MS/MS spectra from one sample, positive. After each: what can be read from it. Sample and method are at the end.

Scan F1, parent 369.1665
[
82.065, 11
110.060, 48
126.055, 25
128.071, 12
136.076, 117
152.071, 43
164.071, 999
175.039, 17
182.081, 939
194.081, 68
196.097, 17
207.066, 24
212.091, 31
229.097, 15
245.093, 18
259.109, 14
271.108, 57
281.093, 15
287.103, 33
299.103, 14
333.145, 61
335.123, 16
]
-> Tentative composition C17H25N2O7+. Another ion of the same compound would help confirm this. (p = 0.72). RT 1.7 min.

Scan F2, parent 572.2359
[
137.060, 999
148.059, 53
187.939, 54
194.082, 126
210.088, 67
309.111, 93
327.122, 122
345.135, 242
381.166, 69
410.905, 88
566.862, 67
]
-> C26H38NO13+; most likely C26H34O13 as [M+NH4]+. No structure assigned. A better scan would help confirm this. (p = 0.89). RT 1.7 min.

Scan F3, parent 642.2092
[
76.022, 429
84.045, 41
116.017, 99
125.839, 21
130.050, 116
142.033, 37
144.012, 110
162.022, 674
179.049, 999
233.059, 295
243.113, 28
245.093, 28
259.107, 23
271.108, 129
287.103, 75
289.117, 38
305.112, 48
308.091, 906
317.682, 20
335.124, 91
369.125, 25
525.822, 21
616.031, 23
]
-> Tentative composition C26H36N5O12S+. (p = 0.62). RT 1.7 min.

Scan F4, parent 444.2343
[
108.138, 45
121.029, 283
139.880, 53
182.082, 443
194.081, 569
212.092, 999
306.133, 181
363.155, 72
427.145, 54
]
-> Tentative formulas, best first: C20H34N3O8+, score 0.46. RT 1.7 min.

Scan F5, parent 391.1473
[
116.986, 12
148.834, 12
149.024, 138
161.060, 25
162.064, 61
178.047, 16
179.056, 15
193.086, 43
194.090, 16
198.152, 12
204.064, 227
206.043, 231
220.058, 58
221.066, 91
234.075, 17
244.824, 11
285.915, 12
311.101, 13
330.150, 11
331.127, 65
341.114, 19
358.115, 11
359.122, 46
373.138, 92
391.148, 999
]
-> Neutral losses: C2H4O2 to 331.127. RT 1.7 min.

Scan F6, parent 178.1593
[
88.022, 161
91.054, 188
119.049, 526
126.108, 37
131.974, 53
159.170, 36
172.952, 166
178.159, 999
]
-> Tentative composition C12H20N+. A better scan would help confirm this. RT 1.8 min.

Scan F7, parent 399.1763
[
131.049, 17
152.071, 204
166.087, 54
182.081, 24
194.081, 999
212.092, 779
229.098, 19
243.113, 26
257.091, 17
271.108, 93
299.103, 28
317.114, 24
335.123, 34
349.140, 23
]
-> C18H27N2O8+; most likely C18H26N2O8 as [M+H]+. No structure assigned. (p = 0.74). RT 1.8 min.

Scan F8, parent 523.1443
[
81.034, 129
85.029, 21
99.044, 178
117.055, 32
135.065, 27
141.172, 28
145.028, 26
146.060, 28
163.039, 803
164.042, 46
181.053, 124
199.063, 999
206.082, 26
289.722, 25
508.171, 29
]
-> By mass alone: 99.044 C5H7O2+, 81.034 C5H5O+. Tentative formulas, best first: C16H31N2O15S+, score 0.41. RT 1.8 min.

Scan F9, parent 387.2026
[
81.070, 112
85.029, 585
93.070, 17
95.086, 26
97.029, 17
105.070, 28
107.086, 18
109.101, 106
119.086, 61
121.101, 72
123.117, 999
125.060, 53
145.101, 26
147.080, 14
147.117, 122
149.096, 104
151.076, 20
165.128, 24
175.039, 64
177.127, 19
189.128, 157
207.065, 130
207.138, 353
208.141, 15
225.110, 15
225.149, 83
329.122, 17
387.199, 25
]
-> Neutral losses: C6H12O6 to 207.138. C19H31O8+; most likely C19H30O8 as [M+H]+. No structure assigned. (p = 0.90). RT 1.9 min.
Structure candidates for C19H30O8 [M+H]+, most likely first: CC(=O)C=C(O)C1=C(C)CC(OC2OC(CO)C(O)C(O)C2O)CC1(C)C: 32% | CC(=O)C=CC12OC1(C)CC(OC1OC(CO)C(O)C(O)C1O)CC2(C)C: 11% | Citroside A, CC(=O)C=C=C1C(C)(C)CC(O)CC1(C)OC1OC(CO)C(O)C(O)C1O: 4% | other: 53%

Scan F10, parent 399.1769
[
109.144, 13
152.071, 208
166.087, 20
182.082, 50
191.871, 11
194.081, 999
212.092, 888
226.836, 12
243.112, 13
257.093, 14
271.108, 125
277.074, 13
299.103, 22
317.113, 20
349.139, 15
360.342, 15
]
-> C18H27N2O8+; most likely C18H26N2O8 as [M+H]+. No structure assigned. (p = 0.74). RT 1.9 min.

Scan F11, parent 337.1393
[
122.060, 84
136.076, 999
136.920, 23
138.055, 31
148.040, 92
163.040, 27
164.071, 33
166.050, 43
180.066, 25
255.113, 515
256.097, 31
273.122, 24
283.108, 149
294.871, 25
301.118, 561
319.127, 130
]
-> Neutral losses: 2 H2O to 301.118, 3 H2O to 283.108. Tentative composition C16H21N2O6+. The call may need more than this one scan. (p = 0.61). RT 2.0 min.

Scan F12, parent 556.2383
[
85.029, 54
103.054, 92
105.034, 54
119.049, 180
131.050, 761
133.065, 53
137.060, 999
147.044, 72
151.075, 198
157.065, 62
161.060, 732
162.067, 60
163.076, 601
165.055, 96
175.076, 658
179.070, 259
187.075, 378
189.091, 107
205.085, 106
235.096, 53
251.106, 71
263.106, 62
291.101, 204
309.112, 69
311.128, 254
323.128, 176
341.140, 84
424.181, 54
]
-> [M+NH4]+ of C26H34O12; a weak lead is COc1cc(C(OC2OC(CO)C(O)C(O)C2O)C(CO)Oc2ccc(C=CCO)cc2OC)ccc1O or something close to it. (p = 0.53). RT 2.0 min.
Structure candidates for C26H34O12 [M+NH4]+, most likely first: Citrusin A, COc1cc(C=CCO)ccc1OC(CO)C(O)c1ccc(OC2OC(CO)C(O)C(O)C2O)c(OC)c1: 30% | COc1ccc(C(OC2OC(CO)C(O)C(O)C2O)C(CO)Oc2ccc(C=CCO)cc2OC)cc1O: 13% | COc1cc(C(OC2OC(CO)C(O)C(O)C2O)C(CO)Oc2ccc(C=CCO)cc2OC)ccc1O: 11% | COc1cc(C(O)C(CO)Oc2ccc(C=CCOC3OC(CO)C(O)C(O)C3O)cc2OC)ccc1O: 7% | COc1cc(C(O)C(COC2OC(CO)C(O)C(O)C2O)Oc2ccc(C=CCO)cc2OC)ccc1O: 7% | other: 32%

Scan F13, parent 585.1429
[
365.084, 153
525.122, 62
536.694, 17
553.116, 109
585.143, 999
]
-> Neutral losses: CH4O to 553.116, C2H4O2 to 525.122. C23H30NaO16+; most likely C23H30O16 as [M+Na]+. No structure assigned. A better scan would help confirm this. (p = 0.78). RT 2.2 min.

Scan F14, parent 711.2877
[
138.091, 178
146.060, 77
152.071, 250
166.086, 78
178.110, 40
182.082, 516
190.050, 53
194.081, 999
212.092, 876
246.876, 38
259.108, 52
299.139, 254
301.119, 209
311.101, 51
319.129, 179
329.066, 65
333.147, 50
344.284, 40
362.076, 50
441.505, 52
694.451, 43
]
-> By mass alone: 152.071 C8H10NO2+, 138.091 C8H12NO+. RT 2.3 min.

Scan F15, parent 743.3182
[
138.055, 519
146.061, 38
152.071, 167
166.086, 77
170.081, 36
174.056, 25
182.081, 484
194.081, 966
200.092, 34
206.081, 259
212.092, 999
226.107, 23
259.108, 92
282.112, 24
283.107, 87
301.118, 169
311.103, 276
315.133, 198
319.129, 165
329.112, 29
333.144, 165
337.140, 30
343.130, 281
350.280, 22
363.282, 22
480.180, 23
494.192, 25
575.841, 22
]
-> By mass alone: 152.071 C8H10NO2+, 138.055 C7H8NO2+. Tentative formulas, best first: C41H47N2O11+, score 0.18. RT 2.4 min.

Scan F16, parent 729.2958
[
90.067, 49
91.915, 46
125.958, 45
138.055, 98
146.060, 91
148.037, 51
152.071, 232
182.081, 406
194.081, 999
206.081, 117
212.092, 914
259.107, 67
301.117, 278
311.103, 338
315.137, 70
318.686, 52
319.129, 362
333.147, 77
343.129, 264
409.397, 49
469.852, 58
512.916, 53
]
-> By mass alone: 152.071 C8H10NO2+, 138.055 C7H8NO2+. RT 2.4 min.

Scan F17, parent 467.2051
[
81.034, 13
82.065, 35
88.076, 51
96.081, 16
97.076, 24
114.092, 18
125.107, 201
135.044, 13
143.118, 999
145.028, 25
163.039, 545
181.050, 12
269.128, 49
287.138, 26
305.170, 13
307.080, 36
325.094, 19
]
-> Tentative composition C22H31N2O9+. (p = 0.68). RT 2.5 min.

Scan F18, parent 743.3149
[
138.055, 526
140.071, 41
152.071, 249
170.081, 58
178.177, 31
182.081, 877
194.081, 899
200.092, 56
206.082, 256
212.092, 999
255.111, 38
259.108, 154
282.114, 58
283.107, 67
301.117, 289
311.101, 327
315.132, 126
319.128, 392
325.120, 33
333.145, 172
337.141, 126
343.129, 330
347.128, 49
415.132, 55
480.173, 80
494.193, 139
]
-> By mass alone: 152.071 C8H10NO2+, 138.055 C7H8NO2+. RT 2.5 min.

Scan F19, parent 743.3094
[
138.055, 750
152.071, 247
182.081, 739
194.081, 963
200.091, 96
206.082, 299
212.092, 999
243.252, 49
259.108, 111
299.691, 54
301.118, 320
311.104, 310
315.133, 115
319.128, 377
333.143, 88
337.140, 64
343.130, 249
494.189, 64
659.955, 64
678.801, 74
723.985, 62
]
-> By mass alone: 152.071 C8H10NO2+, 138.055 C7H8NO2+. RT 2.5 min.

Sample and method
Organism or sample type: Cucumis melo (melon)
Mass spectrometer: Q Exactive
Treatment: Bacillus subtilis triple mutant alone
Material: leaves
Time: 5 days
Data set: bacterized leaves
